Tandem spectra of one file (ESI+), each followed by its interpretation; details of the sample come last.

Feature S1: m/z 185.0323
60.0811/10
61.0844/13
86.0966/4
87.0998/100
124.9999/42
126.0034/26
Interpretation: The ion is C5H10KN2O3+. Another ion of the same compound would help confirm this. RT 65 s.

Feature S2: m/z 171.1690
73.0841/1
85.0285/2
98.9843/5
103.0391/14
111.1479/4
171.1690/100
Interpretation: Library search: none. No confident formula. Neutral losses: C2H4O2 to 111.1479. RT 69 s.

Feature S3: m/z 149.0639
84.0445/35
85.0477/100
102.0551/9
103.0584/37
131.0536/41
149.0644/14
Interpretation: The ion is C5H10NO4+. What was isolated is the M+1 isotope of that ion. RT 65 s.

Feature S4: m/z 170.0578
72.0809/100 [C4H10N+]
103.0391/6
170.0578/9 [C4H13NO4P+ (precursor)]
Interpretation: Likely formula C4H12NO4P ([M+H]+, ion C4H13NO4P+). Likely class: Organic phosphoric acids and derivatives. RT 66 s.
Structure candidates for C4H12NO4P [M+H]+, most likely first: Demanyl phosphate, CN(C)CCOP(=O)(O)O, p=35%; 2-(ethylamino)ethyl dihydrogen phosphate, CCNCCOP(=O)(O)O, p=24%; none of these, p=41%

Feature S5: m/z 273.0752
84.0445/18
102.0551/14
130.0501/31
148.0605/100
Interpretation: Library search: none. No confident formula. By mass alone: 148.0605 C5H10NO4+, 130.0501 C5H8NO3+, 102.0551 C4H8NO2+, 84.0445 C4H6NO+. Possible markers: 84.0445 (glutamate or glutamine fragment). RT 65 s.

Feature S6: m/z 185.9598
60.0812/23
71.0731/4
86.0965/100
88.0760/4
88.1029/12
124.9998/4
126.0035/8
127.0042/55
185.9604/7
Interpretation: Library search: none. No confident formula. RT 64 s.

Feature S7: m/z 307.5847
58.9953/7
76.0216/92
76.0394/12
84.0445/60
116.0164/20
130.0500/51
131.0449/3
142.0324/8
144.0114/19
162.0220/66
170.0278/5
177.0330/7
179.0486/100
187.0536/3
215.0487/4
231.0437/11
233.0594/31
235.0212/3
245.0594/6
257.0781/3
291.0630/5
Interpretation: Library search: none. No confident formula. By mass alone: 84.0445 C4H6NO+, 76.0394 C2H6NO2+. Possible markers: 84.0445 (glutamate or glutamine fragment). RT 71 s.

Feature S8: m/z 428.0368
97.0285/3
136.0619/100 [C5H6N5+]
184.0734/4
348.0704/12 [C10H15N5O7P+]
428.0372/12 [C10H16N5O10P2+ (precursor)]
Interpretation: [M+H]+ of C10H15N5O10P2; best candidate, uncertain: Adenosine 5'-diphosphate, Nc1ncnc2c1ncn2C1OC(COP(=O)(O)OP(=O)(O)O)C(O)C1O. RT 67 s.
Structure candidates for C10H15N5O10P2 [M+H]+, most likely first: Adenosine 5'-diphosphate, Nc1ncnc2c1ncn2C1OC(COP(=O)(O)OP(=O)(O)O)C(O)C1O, p=69%; Adenosine 3',5'-diphosphate, Nc1ncnc2c1ncn2C1OC(COP(=O)(O)O)C(OP(=O)(O)O)C1O, p=5%; none of these, p=26%

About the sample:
MS platform: Q Exactive HF
Preparation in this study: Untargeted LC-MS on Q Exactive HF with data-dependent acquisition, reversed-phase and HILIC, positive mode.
Run details: run type: pooled QC; method: reversed-phase LC, positive mode, DDA
Title: Metabolomics Workbench ST001429 - GNPS MYC regulates ribosome biogenesis and mitochondrial gene expression programs through its interaction with Host Cell Factor-1
Tags: GNPS, Metabolomics, Metabolomics Workbench
MassIVE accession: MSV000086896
